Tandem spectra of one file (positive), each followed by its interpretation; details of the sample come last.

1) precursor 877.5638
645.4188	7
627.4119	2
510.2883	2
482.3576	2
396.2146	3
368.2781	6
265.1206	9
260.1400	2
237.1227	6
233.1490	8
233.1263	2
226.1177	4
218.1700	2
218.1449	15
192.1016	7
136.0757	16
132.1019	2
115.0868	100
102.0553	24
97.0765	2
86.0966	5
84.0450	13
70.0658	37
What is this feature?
Small ions: 136.0757 C8H10NO+, 115.0868 C5H11N2O+, 102.0553 C4H8NO2+, 84.0450 C4H6NO+, 70.0658 C4H8N+. Possible markers: 136.0757 (tyrosine immonium), 70.0658 (proline immonium). Eluted at 305 s.

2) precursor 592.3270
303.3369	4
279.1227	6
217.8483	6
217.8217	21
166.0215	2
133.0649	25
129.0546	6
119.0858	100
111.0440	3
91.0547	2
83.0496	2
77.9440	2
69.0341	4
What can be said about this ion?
Formula candidates: C35H46NO7+ (69% of fragment height). Under C35H46NO7+: assigned ions: 279.1227 C15H19O5+, 133.0649 C9H9O+, 129.0546 C6H9O3+, 119.0858 C9H11+. Eluted at 362 s.

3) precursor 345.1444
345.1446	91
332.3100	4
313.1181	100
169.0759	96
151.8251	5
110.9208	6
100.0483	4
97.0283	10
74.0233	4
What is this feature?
C18H21N2O5+; most likely C18H20N2O5 as [M+H]+. No structure assigned. Estimated probability 0.87. Eluted at 92 s.
Peaks:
345.1446 = C18H21N2O5+ precursor
313.1181 = C17H17N2O4+
169.0759 = C11H9N2+
97.0283 = C5H5O2+

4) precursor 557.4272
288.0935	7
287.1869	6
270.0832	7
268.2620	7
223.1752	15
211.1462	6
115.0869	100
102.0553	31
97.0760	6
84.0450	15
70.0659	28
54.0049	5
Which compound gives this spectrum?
Small ions: 115.0869 C5H11N2O+, 102.0553 C4H8NO2+, 97.0760 C5H9N2+, 84.0450 C4H6NO+. Eluted at 338 s.

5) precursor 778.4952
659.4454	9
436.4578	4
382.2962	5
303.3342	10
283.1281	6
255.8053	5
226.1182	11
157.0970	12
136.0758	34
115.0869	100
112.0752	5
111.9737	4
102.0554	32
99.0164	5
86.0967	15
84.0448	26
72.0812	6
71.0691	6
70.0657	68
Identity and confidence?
Small ions: 157.0970 C7H13N2O2+, 136.0758 C8H10NO+, 115.0869 C5H11N2O+, 102.0554 C4H8NO2+, 86.0967 C5H12N+, 84.0448 C4H6NO+, 72.0812 C4H10N+, 70.0657 C4H8N+. Possible markers: 136.0758 (tyrosine immonium), 86.0967 (leucine or isoleucine immonium), 84.0448 (glutamate or glutamine fragment). Eluted at 304 s.

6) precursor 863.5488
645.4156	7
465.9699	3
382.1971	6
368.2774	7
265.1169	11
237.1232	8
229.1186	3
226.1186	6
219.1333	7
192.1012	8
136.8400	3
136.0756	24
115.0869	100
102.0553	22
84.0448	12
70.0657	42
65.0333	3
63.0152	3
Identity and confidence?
Small ions: 136.0756 C8H10NO+, 115.0869 C5H11N2O+, 102.0553 C4H8NO2+, 84.0448 C4H6NO+, 70.0657 C4H8N+. Possible markers: 136.0756 (tyrosine immonium), 70.0657 (proline immonium). Eluted at 300 s.

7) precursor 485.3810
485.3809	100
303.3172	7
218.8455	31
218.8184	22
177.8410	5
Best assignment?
Ion formula C26H54NaO6+; adduct and structure open. This ion alone may not settle the call. Eluted at 384 s.

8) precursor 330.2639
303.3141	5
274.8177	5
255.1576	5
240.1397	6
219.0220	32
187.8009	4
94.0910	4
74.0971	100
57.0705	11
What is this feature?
Ion formula C18H36NO4+; adduct and structure open. This scan alone may not settle the call. Estimated probability 0.92. Eluted at 224 s.
Peaks:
74.0971 = C4H12N+
57.0705 = C4H9+
Structure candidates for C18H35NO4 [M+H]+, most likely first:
3-[2-carboxyethyl(dodecyl)amino]propanoic acid, CCCCCCCCCCCCN(CCC(=O)O)CCC(=O)O, p=16%
none of these, p=84%

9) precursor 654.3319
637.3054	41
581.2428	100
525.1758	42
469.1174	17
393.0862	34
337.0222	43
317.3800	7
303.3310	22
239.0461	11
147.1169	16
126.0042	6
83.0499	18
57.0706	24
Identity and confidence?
Tentatively CC(C)(C)c1ccc(OP2(=O)OCC3(CO2)COP(=O)(Oc2ccc(C(C)(C)C)cc2C(C)(C)C)OC3)c(C(C)(C)C)c1 (C33H50O8P2, [M+NH4]+). Likely class: Organic phosphoric acids and derivatives. Estimated probability 0.65. Eluted at 371 s.
Peaks:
637.3054 = C33H51O8P2+
581.2428 = C29H43O8P2+
469.1174 = C21H27O8P2+
393.0862 = C15H23O8P2+
147.1169 = C11H15+
83.0499 = C5H7O+
57.0706 = C4H9+
Structure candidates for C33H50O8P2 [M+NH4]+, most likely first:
CC(C)(C)c1ccc(OP2(=O)OCC3(CO2)COP(=O)(Oc2ccc(C(C)(C)C)cc2C(C)(C)C)OC3)c(C(C)(C)C)c1, p=65%
none of these, p=35%

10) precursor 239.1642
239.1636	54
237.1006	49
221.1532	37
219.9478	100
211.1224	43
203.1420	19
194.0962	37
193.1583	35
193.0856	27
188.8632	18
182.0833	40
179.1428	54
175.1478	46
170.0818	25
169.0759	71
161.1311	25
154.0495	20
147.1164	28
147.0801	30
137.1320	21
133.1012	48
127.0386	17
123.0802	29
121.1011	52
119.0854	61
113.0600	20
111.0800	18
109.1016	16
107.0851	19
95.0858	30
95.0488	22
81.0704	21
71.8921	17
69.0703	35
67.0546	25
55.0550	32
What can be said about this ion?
Ion formula C14H23O3+; adduct and structure open. Estimated probability 0.99. Eluted at 221 s.
Peaks:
239.1636 = C14H23O3+ precursor
221.1532 = C14H21O2+
193.1583 = C13H21O+
179.1428 = C12H19O+
175.1478 = C13H19+
147.1164 = C11H15+
137.1320 = C10H17+
133.1012 = C10H13+
127.0386 = C6H7O3+
123.0802 = C8H11O+
121.1011 = C9H13+
119.0854 = C9H11+
113.0600 = C6H9O2+
111.0800 = C7H11O+
109.1016 = C8H13+
107.0851 = C8H11+
95.0858 = C7H11+
95.0488 = C6H7O+
81.0704 = C6H9+
69.0703 = C5H9+
67.0546 = C5H7+
55.0550 = C4H7+

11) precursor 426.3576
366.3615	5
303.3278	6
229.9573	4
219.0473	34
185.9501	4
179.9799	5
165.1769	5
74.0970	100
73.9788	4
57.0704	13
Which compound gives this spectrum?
Small ions: 74.0970 C4H12N+, 57.0704 C4H9+. Eluted at 353 s.

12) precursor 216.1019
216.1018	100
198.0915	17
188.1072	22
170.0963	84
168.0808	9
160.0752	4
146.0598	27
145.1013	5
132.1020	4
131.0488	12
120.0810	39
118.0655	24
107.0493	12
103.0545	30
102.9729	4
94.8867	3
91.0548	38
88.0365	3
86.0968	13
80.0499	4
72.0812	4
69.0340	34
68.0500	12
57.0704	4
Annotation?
C13H14NO2+; most likely C13H13NO2 as [M+H]+. No structure assigned. Estimated probability 0.75. Eluted at 208 s.
Peaks:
216.1018 = C13H14NO2+ precursor
198.0915 = C13H12NO+
188.1072 = C12H14NO+
170.0963 = C12H12N+
168.0808 = C12H10N+
160.0752 = C10H10NO+
146.0598 = C9H8NO+
145.1013 = C11H13+
131.0488 = C9H7O+
120.0810 = C8H10N+
118.0655 = C8H8N+
107.0493 = C7H7O+
103.0545 = C8H7+
91.0548 = C7H7+
80.0499 = C5H6N+
69.0340 = C4H5O+
68.0500 = C4H6N+
57.0704 = C4H9+

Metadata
Listed for the study as a whole: Botrytis cinerea, Bacillus subtilis
MS platform: Q Exactive HF
Preparation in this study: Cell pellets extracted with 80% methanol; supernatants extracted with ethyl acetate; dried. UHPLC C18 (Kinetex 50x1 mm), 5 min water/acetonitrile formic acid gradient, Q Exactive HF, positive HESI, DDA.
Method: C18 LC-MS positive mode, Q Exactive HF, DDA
Data set: Botrytis-Bacillus - Interaction
